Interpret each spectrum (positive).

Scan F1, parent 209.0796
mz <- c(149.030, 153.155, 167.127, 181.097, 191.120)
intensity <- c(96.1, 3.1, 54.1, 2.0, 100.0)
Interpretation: Tentative composition C11H13O4+. Some main peaks are unassigned, so the spectrum may be mixed. Retention time: 48.9 min.

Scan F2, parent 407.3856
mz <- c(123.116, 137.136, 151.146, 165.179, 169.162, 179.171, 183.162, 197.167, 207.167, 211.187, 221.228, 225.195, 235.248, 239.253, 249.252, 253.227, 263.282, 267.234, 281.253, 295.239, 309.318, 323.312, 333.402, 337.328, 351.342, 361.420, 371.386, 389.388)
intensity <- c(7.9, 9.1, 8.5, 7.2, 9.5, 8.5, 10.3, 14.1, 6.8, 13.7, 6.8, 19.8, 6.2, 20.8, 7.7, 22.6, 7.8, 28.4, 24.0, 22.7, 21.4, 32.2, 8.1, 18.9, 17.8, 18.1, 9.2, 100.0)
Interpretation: The ion is C27H51O2+. A better scan would help confirm this. Some main peaks are unassigned, so the spectrum may be mixed. Retention time: 48.9 min.

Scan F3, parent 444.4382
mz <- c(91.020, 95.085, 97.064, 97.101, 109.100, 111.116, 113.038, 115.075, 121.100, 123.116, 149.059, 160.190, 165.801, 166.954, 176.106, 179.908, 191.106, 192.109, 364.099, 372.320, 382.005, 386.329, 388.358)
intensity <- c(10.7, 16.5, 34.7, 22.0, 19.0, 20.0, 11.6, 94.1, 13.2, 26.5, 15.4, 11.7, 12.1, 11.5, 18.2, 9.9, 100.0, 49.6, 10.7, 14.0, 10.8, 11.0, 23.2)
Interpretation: Tentative composition C27H58NO3+. A better scan would help confirm this. Retention time: 48.9 min.

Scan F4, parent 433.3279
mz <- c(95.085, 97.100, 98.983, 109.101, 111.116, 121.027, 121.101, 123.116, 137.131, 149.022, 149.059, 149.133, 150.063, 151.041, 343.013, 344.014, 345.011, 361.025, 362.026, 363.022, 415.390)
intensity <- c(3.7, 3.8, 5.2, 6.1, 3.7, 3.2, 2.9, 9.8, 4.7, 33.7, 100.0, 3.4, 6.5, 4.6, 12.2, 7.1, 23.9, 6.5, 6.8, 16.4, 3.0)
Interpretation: Tentative composition C27H45O4+. Confidence 0.51. Retention time: 49.6 min.

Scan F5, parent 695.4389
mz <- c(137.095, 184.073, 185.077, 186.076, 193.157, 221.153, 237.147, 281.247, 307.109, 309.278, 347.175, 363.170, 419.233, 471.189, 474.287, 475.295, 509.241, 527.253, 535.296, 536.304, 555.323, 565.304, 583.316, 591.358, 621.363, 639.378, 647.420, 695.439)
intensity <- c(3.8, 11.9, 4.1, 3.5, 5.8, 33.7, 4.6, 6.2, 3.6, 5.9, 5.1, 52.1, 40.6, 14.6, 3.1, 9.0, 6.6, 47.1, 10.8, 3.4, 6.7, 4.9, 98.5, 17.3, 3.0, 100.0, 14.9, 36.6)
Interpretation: Losses from the precursor: C4H8 to 639.378. Candidate ion formulas, none certain: C42H64O6P+, score 0.33. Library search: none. Retention time: 49.7 min.

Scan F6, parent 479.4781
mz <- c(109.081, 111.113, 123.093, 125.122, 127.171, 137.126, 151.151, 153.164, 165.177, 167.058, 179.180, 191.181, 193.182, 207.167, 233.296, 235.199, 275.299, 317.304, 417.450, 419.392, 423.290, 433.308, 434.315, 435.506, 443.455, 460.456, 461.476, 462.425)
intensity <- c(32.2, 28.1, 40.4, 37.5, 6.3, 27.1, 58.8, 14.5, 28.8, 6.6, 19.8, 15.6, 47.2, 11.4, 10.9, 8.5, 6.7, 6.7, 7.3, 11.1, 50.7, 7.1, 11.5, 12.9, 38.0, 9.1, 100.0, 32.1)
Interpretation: Tentative composition C32H63O2+. A better scan would help confirm this. Some main peaks are unassigned, so the spectrum may be mixed. Retention time: 49.9 min.

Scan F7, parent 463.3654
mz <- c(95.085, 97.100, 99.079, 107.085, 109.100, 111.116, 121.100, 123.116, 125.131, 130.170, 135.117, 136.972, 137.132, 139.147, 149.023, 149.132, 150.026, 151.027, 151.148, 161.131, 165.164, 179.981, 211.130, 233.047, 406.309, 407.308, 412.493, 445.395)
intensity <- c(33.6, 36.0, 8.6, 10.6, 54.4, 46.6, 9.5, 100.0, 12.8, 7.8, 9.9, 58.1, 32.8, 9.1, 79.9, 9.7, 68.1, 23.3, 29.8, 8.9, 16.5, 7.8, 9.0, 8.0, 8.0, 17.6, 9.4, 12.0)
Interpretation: Small ions: 123.116 C9H15+, 111.116 C8H15+, 109.100 C8H13+. No confident formula. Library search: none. Retention time: 48.6 min.

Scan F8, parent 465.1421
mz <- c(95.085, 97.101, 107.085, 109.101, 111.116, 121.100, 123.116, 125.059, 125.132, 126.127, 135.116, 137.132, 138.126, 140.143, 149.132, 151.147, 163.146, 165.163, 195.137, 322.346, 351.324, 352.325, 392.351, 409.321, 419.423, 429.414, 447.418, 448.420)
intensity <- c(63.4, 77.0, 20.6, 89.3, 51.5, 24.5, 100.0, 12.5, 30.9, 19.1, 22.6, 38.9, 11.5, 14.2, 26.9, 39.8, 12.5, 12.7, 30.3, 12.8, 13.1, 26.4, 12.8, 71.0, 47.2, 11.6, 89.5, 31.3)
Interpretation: Small ions: 123.116 C9H15+, 109.101 C8H13+, 97.101 C7H13+. No confident formula. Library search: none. Retention time: 49.9 min.

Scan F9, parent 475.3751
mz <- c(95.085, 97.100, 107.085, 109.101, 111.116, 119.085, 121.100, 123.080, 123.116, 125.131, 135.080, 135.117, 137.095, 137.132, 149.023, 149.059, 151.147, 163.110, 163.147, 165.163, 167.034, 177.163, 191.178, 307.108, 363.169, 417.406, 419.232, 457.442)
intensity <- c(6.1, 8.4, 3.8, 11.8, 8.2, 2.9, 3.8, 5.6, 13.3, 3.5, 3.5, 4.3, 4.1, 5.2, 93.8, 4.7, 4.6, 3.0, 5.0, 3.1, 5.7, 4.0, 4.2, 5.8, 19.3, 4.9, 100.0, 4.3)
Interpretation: The ion is C30H51O4+. Retention time: 50.0 min.

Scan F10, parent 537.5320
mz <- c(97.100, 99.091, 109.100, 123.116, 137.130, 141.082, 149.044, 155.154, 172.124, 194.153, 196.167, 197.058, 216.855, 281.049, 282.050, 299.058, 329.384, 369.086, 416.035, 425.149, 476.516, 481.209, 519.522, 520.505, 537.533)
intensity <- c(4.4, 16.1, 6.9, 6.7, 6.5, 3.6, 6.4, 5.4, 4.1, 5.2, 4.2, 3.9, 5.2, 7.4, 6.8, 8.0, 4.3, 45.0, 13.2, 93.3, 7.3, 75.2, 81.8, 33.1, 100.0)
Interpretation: Losses from the precursor: NH3 to 520.505, H2O to 519.522. Main product ions: 520.505 C34H66NO2+, 519.522 C34H67N2O+, 476.516 C33H66N+, 123.116 C9H15+, 109.100 C8H13+, 99.091 C5H11N2+. Ion C34H69N2O2+, likely [M+H]+ of C34H68N2O2; structure open. Retention time: 48.8 min.

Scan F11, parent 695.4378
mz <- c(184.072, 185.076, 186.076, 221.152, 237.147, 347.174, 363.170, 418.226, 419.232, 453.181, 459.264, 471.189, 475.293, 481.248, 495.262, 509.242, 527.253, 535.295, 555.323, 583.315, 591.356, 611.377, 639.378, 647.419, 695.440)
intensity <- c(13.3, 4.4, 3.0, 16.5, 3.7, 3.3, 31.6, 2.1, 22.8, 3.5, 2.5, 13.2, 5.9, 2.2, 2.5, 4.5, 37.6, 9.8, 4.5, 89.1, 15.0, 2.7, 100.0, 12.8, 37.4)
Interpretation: Losses from the precursor: C4H8 to 639.378. Candidate ion formulas, none certain: C44H59N2O5+, score 0.08. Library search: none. Retention time: 48.7 min.

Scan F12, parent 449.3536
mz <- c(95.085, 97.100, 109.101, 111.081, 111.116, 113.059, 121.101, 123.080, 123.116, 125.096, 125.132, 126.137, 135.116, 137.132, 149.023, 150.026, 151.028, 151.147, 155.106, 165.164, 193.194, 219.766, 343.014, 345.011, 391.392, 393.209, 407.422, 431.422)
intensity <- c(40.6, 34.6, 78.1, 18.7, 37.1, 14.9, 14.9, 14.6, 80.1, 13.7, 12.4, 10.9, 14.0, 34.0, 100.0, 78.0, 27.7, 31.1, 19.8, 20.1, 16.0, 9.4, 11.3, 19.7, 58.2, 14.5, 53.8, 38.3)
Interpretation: Small ions: 123.116 C9H15+, 109.101 C8H13+, 95.085 C7H11+. No confident formula. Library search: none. Retention time: 49.8 min.

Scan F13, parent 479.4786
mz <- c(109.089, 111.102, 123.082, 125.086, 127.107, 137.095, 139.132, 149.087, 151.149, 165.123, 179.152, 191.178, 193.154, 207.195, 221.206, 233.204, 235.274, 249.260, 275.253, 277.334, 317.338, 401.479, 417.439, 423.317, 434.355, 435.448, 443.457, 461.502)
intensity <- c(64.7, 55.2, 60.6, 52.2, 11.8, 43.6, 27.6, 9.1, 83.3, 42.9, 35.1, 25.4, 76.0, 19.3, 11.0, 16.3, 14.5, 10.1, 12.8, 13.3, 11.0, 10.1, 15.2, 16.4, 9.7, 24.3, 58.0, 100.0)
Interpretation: Losses from the precursor: 2 H2O to 443.457. Tentative composition C32H63O2+. A better scan would help confirm this. Some main peaks are unassigned, so the spectrum may be mixed. Retention time: 48.9 min.

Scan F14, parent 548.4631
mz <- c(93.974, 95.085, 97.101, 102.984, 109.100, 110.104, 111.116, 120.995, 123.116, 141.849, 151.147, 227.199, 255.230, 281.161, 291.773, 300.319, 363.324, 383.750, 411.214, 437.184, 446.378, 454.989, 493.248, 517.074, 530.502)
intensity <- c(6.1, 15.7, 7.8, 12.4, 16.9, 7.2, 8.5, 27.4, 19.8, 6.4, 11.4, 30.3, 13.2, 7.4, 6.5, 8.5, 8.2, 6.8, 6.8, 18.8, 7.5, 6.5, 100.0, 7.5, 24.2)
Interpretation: Small ions: 123.116 C9H15+, 109.100 C8H13+, 95.085 C7H11+. No confident formula. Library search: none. Retention time: 49.3 min.

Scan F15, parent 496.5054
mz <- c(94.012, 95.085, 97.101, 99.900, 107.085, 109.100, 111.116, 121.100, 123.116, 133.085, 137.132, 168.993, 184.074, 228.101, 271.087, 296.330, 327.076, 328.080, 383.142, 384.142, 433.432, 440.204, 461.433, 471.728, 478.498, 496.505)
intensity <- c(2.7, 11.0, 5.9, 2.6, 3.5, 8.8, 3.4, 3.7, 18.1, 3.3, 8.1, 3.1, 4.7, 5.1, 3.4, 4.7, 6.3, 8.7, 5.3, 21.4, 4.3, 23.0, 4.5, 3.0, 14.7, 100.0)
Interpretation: Tentative composition C32H66NO2+. This ion alone may not settle the call. Retention time: 48.8 min.

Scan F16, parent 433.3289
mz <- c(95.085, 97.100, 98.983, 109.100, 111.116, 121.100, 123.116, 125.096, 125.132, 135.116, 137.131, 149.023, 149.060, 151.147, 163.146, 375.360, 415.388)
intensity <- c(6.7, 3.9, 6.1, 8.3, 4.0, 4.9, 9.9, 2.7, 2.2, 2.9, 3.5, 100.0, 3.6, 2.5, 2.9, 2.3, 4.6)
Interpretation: Ion C27H45O4+, likely [M+H]+ of C27H44O4; structure open. Confidence 0.86. Retention time: 48.5 min.

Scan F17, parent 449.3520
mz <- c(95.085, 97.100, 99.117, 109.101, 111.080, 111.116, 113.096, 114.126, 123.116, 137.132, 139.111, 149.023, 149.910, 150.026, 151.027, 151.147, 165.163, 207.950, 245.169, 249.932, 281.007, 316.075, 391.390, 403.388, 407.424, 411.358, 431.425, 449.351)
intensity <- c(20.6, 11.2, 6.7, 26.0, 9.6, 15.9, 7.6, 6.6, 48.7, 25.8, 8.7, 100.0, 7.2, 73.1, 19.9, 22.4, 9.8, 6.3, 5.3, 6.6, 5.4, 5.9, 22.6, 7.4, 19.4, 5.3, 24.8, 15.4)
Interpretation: Small ions: 137.132 C10H17+, 123.116 C9H15+, 109.101 C8H13+. No confident formula. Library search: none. Retention time: 48.8 min.

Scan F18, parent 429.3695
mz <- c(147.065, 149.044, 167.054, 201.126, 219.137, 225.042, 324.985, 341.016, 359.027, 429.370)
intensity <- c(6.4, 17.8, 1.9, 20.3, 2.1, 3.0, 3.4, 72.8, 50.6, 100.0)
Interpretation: Likely siloxane background ion. Confidence 0.95. Retention time: 49.4 min.

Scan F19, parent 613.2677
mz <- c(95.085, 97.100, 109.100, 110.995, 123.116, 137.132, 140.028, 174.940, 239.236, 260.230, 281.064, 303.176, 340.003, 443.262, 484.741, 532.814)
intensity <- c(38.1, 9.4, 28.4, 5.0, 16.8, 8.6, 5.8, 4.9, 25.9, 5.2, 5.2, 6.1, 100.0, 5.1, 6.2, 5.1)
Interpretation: Small ions: 123.116 C9H15+, 109.100 C8H13+, 95.085 C7H11+. No confident formula. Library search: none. Retention time: 48.6 min.

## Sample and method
Sample origin: Homo sapiens
Acquired on: LTQ Orbitrap Velos
Sample: method: lipidomics, positive mode, HSS T3 column, LTQ Orbitrap Velos; extract: MPLEx chloroform phase (lipids); time: 48 h; material: primary human microvascular endothelial cells; treatment: icMERS-CoV infection
Dataset: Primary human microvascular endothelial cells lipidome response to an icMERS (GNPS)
Keywords: omics, lipidomics, MERS-CoV
